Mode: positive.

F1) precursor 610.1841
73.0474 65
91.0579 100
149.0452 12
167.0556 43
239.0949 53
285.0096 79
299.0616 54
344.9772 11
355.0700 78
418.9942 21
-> Likely siloxane background ion. (p = 0.95). Retention time: 11.6 min.

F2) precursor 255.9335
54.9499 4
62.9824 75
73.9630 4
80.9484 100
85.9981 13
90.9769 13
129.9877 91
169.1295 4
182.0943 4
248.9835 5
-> Likely inorganic or metal-containing ion. (p = 0.80). Retention time: 11.7 min.

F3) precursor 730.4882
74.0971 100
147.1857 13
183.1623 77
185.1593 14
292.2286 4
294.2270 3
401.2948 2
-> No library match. Candidate ion formulas, none certain: C42H68NO9+ (60% of fragment height). Small ions: 74.0971 C4H12N+. Retention time: 11.3 min.

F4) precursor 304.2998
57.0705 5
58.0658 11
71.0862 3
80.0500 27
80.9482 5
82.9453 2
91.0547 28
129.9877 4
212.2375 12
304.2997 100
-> Fragments: 212.2375 C14H30N+, 91.0547 C7H7+, 80.0500 C5H6N+. [M]+ of C21H38N; probably Benzododecinium, CCCCCCCCCCCC[N+](C)(C)Cc1ccccc1 or a near isomer. (p = 0.71). Retention time: 11.5 min.
Ranked candidates for C21H38N [M]+: Benzododecinium, CCCCCCCCCCCC[N+](C)(C)Cc1ccccc1, p=71%; Cetylpyridinium, CCCCCCCCCCCCCCCC[n+]1ccccc1, p=6%; other, p=23%

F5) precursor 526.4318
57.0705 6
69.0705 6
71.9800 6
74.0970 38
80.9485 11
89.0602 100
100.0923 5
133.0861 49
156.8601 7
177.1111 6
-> Ion formula probably C27H60NO8+. Class: Organooxygen compounds. (p = 0.62). Retention time: 11.4 min.

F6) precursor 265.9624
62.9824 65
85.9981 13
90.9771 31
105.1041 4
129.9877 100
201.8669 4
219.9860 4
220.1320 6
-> Likely inorganic or metal-containing ion. (p = 0.80). Retention time: 11.5 min.

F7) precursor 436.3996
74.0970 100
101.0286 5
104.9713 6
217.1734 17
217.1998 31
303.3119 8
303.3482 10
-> Composition C24H54NO5+; not identified further. Class: Organooxygen compounds. This scan alone may not settle the call. (p = 0.97). Retention time: 11.3 min.

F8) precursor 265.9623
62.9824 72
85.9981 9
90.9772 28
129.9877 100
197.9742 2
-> Likely inorganic or metal-containing ion. (p = 0.80). Retention time: 11.7 min.

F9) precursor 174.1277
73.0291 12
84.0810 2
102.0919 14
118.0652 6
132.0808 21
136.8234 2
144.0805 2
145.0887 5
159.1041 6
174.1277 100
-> Assigned ions: 144.0805 C10H10N+, 132.0808 C9H10N+, 118.0652 C8H8N+, 84.0810 C5H10N+. [M+H]+ of C12H15N, probably 2,2,4-Trimethyl-1,2-dihydroquinoline, CC1=CC(C)(C)Nc2ccccc21. Class: Quinolines and derivatives. (p = 0.76). Retention time: 11.6 min.
Ranked candidates for C12H15N [M+H]+: 2,2,4-Trimethyl-1,2-dihydroquinoline, CC1=CC(C)(C)Nc2ccccc21, p=76%; other, p=24%

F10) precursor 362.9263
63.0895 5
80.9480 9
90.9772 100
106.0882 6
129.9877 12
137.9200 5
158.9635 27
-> Likely inorganic or metal-containing ion. (p = 0.80). Retention time: 11.7 min.

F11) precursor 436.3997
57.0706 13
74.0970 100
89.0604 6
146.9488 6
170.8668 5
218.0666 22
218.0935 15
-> Ion formula probably C24H54NO5+. Class: Organooxygen compounds. (p = 0.87). Retention time: 11.6 min.

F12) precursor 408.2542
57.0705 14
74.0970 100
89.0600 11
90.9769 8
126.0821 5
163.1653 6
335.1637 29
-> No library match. Candidate ion formulas, none certain: C26H34NO3+ (57% of fragment height). Small ions: 89.0600 C4H9O2+, 74.0970 C4H12N+, 57.0705 C4H9+. Retention time: 11.6 min.

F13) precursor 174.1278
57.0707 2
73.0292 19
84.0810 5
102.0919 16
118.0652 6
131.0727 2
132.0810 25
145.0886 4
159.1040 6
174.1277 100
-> Main product ions: 132.0810 C9H10N+, 118.0652 C8H8N+, 84.0810 C5H10N+. [M+H]+ of C12H15N, probably 2,2,4-Trimethyl-1,2-dihydroquinoline, CC1=CC(C)(C)Nc2ccccc21. Class: Quinolines and derivatives. (p = 0.75). Retention time: 11.5 min.
Ranked candidates for C12H15N [M+H]+: 2,2,4-Trimethyl-1,2-dihydroquinoline, CC1=CC(C)(C)Nc2ccccc21, p=75%; other, p=25%

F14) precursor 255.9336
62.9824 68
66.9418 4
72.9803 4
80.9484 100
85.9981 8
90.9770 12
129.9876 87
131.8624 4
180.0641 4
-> Likely inorganic or metal-containing ion. (p = 0.80). Retention time: 11.6 min.

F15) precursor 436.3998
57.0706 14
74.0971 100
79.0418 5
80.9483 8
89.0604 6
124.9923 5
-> Composition C24H54NO5+; not identified further. Class: Organooxygen compounds. This scan alone may not settle the call. (p = 0.97). Retention time: 11.5 min.

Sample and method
Source given for the study: environmental samples
Instrument: Q Exactive
Study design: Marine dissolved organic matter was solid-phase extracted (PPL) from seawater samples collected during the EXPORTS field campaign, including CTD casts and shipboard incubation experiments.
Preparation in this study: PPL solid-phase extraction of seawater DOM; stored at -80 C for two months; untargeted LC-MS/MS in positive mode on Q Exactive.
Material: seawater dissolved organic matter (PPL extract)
Setting: CTD cast seawater
Method: LC-MS/MS positive mode, Q Exactive
Title: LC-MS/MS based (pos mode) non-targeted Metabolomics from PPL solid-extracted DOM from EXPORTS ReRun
